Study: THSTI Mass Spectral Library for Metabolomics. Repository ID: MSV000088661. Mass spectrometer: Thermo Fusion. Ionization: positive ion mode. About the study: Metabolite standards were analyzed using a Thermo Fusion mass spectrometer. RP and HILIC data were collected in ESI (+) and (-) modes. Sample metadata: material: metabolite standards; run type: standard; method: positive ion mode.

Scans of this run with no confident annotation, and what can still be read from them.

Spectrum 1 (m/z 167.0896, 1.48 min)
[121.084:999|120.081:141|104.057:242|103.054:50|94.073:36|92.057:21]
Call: Composition C9H12NO2+; not identified further. What was isolated is the M+1 isotope of that ion.

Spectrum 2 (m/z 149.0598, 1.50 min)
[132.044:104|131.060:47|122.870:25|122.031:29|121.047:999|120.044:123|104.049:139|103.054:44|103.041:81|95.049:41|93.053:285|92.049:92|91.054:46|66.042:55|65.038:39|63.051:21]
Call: Tentative composition C9H9O2+. Some main peaks are unassigned, so the spectrum may be mixed.

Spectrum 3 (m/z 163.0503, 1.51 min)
[163.050:774 C8H7N2O2+ (precursor)|150.110:28|139.006:31|135.055:999 C7H7N2O+ (loss of CO)|132.080:95|130.065:120|117.057:80|108.044:160 C6H6NO+ (loss of C2HNO)|107.060:67 C6H7N2+ (loss of C2O2)|106.065:43|80.948:43|80.049:50 C5H6N+ (loss of C3HNO2)|68.013:113 C3H2NO+ (loss of C5H5NO)|58.990:30|53.030:29]
Call: Likely formula C8H6N2O2 ([M+H]+, ion C8H7N2O2+).

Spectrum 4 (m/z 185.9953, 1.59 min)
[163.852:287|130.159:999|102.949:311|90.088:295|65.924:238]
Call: Tentative composition C8H5KNO2+. This ion alone may not settle the call.

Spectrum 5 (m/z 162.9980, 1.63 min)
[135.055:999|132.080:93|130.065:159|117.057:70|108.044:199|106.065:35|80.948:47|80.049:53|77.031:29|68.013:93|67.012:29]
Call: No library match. No formula scored well.

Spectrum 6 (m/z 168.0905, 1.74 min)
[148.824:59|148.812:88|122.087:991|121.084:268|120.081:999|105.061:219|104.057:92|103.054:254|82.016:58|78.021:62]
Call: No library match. No formula scored well. Low-mass fragments fit 120.081 C8H10N+, 103.054 C8H7+. Commonly read as 120.081 (phenylalanine immonium), though other structures fit.

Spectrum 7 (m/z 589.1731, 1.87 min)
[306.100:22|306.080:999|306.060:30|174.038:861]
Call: Tentative composition C20H26N10NaO10+.

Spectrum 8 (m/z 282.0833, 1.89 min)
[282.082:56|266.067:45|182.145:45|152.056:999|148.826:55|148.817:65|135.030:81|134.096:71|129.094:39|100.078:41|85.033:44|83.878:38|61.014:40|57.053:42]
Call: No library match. No formula scored well.

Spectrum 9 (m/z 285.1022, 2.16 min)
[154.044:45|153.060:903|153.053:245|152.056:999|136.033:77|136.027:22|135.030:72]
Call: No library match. No formula scored well. Losses from the precursor: C5H8O4 to 153.060. Low-mass fragments fit 135.030 C5H3N4O+.

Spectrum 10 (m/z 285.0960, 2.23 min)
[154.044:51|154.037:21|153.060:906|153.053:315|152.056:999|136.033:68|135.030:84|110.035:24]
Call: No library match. No formula scored well. Losses from the precursor: C5H8O4 to 153.053. Low-mass fragments fit 135.030 C5H3N4O+.

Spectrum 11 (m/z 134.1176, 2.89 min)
[134.117:382 C6H16NO2+ (precursor)|124.967:52|116.107:269 C6H14NO+ (loss of H2O)|113.065:53|112.987:48|98.096:999 C6H12N+ (loss of 2 H2O)|91.013:49|76.962:60|58.024:62]
Call: [M+H]+ of C6H15NO2; best candidate, uncertain: Diisopropanolamine, CC(O)CNCC(C)O.
Ranked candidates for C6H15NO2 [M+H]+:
- Diisopropanolamine, CC(O)CNCC(C)O: 69%
- other: 31%

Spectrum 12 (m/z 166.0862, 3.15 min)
[124.086:136|120.080:999 C8H10N+ (loss of CH2O2)|103.054:251 C8H7+ (loss of CH5NO2)|98.012:29|93.070:48 C7H9+ (loss of C2H3NO2)|63.967:30|60.966:30|54.015:26|53.028:30]
Call: Likely Phenylalanine, NC(Cc1ccccc1)C(=O)O or a close isomer (C9H11NO2, [M+H]+). Class: Carboxylic acids and derivatives.
Ranked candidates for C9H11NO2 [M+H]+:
- Phenylalanine, NC(Cc1ccccc1)C(=O)O: 47%
- other: 53%

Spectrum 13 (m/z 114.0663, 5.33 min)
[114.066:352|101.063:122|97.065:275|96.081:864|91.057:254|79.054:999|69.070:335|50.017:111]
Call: Tentative composition C4H8N3O+.

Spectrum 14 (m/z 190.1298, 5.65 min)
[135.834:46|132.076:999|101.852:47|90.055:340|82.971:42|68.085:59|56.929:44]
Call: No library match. No formula scored well.

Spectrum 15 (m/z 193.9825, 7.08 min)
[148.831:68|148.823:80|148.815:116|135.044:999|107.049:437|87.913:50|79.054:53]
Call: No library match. No formula scored well.

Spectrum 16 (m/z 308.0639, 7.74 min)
[270.337:52|193.806:65|178.210:65|144.927:173|128.953:105|112.050:999 C4H6N3O+|63.967:55]
Call: [M+H]+ of C9H14N3O7P; best candidate, uncertain: 2'-deoxycytidine 5'-monophosphate, Nc1ccn(C2CC(O)C(COP(=O)(O)O)O2)c(=O)n1. This scan alone may not settle the call.
Ranked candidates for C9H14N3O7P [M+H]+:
- 2'-deoxycytidine 5'-monophosphate, Nc1ccn(C2CC(O)C(COP(=O)(O)O)O2)c(=O)n1: 57%
- 2'-Deoxycytidine-3'-monophosphate, Nc1ccn(C2CC(OP(=O)(O)O)C(CO)O2)c(=O)n1: 4%
- other: 39%
